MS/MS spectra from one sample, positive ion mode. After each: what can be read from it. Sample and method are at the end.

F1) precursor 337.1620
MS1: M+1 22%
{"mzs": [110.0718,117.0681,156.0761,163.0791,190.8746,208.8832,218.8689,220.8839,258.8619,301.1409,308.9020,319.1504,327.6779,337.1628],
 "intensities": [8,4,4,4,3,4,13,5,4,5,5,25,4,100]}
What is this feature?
The ion is C16H26NaO6+. This scan alone may not settle the call. Retention time: 400 s. CE 32.

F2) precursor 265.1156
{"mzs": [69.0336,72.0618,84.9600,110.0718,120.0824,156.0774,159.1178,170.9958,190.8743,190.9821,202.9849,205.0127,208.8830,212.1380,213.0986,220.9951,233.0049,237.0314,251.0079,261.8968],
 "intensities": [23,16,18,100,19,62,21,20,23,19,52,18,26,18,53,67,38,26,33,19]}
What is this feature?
The ion is C11H18N2NaO4+. This scan alone may not settle the call. Much of the strong signal is not assigned to this ion. The spectrum may be mixed. Retention time: 402 s. CE 32.

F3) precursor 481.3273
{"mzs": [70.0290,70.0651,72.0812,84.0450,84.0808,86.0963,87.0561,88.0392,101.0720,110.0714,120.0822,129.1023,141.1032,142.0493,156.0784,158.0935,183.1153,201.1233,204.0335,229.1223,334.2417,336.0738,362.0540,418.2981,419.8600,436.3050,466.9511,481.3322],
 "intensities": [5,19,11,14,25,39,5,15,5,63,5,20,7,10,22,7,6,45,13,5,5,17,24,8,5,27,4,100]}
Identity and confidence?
Precursor loses CH3NO to 436.3050. Low-mass fragments fit 129.1023 C6H13N2O+, 110.0714 C5H8N3+, 88.0392 C3H6NO2+, 86.0963 C5H12N+, 84.0808 C5H10N+, 84.0450 C4H6NO+, 72.0812 C4H10N+, 70.0651 C4H8N+, 70.0290 C3H4NO+. Often a marker: 110.0714 (histidine immonium), 86.0963 (leucine or isoleucine immonium), 84.0808 (lysine or pipecolate immonium); isomers are possible. No confident formula. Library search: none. The spectrum may be mixed. Retention time: 406 s. CE 32.

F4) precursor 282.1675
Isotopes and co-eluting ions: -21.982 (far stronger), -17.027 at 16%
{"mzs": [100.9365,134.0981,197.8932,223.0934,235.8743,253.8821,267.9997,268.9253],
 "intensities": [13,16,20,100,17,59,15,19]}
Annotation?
Ion formula probably C13H25NNaO4+. This scan alone may not settle the call. Retention time: 404 s. CE 32.

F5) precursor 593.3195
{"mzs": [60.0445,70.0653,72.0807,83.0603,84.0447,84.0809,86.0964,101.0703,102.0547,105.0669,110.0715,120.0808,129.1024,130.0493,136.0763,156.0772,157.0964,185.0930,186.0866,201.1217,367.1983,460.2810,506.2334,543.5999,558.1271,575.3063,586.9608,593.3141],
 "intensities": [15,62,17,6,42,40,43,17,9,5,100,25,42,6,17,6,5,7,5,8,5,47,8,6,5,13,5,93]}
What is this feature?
Low-mass fragments fit 156.0772 C6H10N3O2+, 136.0763 C8H10NO+, 129.1024 C6H13N2O+, 120.0808 C8H10N+, 110.0715 C5H8N3+, 102.0547 C4H8NO2+, 86.0964 C5H12N+, 84.0809 C5H10N+, 84.0447 C4H6NO+, 83.0603 C4H7N2+, 72.0807 C4H10N+, 70.0653 C4H8N+, 60.0445 C2H6NO+. Often a marker: 136.0763 (tyrosine immonium), 120.0808 (phenylalanine immonium), 110.0715 (histidine immonium); isomers are possible. Tentative formulas, best first: C29H45N4O9+, score 0.13. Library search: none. The spectrum may be mixed. Retention time: 398 s. CE 32.

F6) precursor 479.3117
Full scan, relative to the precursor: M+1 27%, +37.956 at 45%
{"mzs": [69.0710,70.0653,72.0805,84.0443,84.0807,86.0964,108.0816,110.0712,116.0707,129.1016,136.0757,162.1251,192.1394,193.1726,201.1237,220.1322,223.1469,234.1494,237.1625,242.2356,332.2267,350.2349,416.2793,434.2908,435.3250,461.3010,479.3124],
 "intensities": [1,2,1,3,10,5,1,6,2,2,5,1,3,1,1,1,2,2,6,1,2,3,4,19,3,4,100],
 "ann": ["","C4H8N+","C4H10N+","C4H6NO+","C5H10N+","C5H12N+","C7H10N+","","C5H10NO2+","C6H13N2O+","C8H10NO+","","C12H18NO+","","C9H17N2O3+","","","C14H20NO2+","","","","C23H30N2O+•","C25H38NO4+","C25H40NO5+","","C26H41N2O5+","C26H43N2O6+ precursor"]}
Annotation?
The ion is C26H43N2O6+. This scan alone may not settle the call. Retention time: 401 s. CE 32.

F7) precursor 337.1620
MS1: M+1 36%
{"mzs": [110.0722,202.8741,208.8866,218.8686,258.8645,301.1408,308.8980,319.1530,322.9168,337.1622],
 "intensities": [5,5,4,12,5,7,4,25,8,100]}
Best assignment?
C16H26NaO6+; most likely C16H26O6 as [M+Na]+. No structure assigned. Retention time: 405 s. CE 32.

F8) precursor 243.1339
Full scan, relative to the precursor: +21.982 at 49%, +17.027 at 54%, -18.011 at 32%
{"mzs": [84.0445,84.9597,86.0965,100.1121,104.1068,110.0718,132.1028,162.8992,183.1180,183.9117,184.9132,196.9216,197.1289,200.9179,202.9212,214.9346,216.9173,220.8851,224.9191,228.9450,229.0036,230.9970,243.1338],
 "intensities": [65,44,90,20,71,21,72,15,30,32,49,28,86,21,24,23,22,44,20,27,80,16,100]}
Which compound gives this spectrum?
The ion is C11H19N2O4+. Retention time: 402 s. CE 32.

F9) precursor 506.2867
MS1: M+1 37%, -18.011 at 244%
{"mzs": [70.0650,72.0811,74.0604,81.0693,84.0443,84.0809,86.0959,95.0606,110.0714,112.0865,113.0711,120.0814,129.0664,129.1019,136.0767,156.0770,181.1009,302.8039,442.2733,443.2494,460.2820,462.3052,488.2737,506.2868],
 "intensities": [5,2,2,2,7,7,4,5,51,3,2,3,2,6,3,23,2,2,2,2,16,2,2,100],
 "ann": ["C4H8N+","","","","C4H6NO+","C5H10N+","C5H12N+","C5H7N2+","C5H8N3+","C5H10N3+","","C8H10N+","","C6H13N2O+","C8H10NO+","C6H10N3O2+","","","","","C25H38N3O5+","","","C26H40N3O7+ precursor"]}
What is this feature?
Ion formula probably C26H40N3O7+. Retention time: 403 s. CE 32.

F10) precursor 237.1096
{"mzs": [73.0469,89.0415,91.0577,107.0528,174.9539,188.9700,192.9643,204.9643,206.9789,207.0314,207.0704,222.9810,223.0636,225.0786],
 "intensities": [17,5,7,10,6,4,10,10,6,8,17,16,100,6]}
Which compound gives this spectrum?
Likely siloxane background ion. The spectrum may be mixed. Retention time: 399 s. CE 32.

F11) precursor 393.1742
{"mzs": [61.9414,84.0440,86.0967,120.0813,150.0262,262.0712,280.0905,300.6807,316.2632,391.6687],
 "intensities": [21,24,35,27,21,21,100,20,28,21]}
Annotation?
Low-mass fragments fit 120.0813 C8H10N+, 86.0967 C5H12N+, 84.0440 C4H6NO+. Often a marker: 120.0813 (phenylalanine immonium), 86.0967 (leucine or isoleucine immonium), 84.0440 (glutamate or glutamine fragment); isomers are possible. No confident formula. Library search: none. The spectrum may be mixed. Retention time: 399 s. CE 32.

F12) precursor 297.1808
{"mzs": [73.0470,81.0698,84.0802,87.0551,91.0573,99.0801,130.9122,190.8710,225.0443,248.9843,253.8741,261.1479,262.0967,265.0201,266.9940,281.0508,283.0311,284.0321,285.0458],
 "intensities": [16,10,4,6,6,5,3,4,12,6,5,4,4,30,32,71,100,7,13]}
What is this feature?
Reads as magnesium adduct ion (MgC17H25N2O+). The spectrum may be mixed. Retention time: 406 s. CE 32.

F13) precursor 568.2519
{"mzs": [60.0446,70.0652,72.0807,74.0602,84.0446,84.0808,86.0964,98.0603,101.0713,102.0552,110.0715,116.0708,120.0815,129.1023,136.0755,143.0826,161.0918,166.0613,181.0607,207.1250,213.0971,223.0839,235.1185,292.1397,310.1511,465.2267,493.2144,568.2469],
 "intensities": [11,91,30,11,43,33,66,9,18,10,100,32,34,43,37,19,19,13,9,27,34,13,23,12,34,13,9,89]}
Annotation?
Low-mass fragments fit 161.0918 C6H13N2O3+, 136.0755 C8H10NO+, 129.1023 C6H13N2O+, 116.0708 C5H10NO2+, 110.0715 C5H8N3+, 102.0552 C4H8NO2+, 101.0713 C4H9N2O+, 98.0603 C5H8NO+, 86.0964 C5H12N+, 84.0808 C5H10N+, 84.0446 C4H6NO+, 74.0602 C3H8NO+, 72.0807 C4H10N+, 70.0652 C4H8N+, 60.0446 C2H6NO+. Often a marker: 136.0755 (tyrosine immonium), 110.0715 (histidine immonium), 86.0964 (leucine or isoleucine immonium); isomers are possible. No confident formula. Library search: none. The spectrum may be mixed. Retention time: 399 s. CE 32.

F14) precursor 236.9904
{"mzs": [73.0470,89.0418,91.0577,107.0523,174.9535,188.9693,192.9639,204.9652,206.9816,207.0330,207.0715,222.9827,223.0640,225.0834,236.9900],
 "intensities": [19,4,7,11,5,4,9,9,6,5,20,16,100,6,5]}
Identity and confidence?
Likely siloxane background ion. The spectrum may be mixed. Retention time: 399 s. CE 32.

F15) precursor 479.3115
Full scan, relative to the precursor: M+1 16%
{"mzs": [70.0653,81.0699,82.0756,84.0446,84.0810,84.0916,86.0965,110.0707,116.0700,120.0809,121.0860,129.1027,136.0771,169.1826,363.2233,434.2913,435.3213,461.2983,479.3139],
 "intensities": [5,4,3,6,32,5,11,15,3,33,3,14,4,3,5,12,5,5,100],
 "ann": ["C4H8N+","C6H9+","","C4H6NO+","C5H10N+","","C5H12N+","","C5H10NO2+","C8H10N+","","C6H13N2O+","","","","C25H40NO5+","C25H43N2O4+","","C26H43N2O6+ precursor"]}
Annotation?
The ion is C26H43N2O6+. This scan alone may not settle the call. Retention time: 406 s. CE 32.

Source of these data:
Instrument: Thermo Q Exactive HF-X Orbitrap
Sample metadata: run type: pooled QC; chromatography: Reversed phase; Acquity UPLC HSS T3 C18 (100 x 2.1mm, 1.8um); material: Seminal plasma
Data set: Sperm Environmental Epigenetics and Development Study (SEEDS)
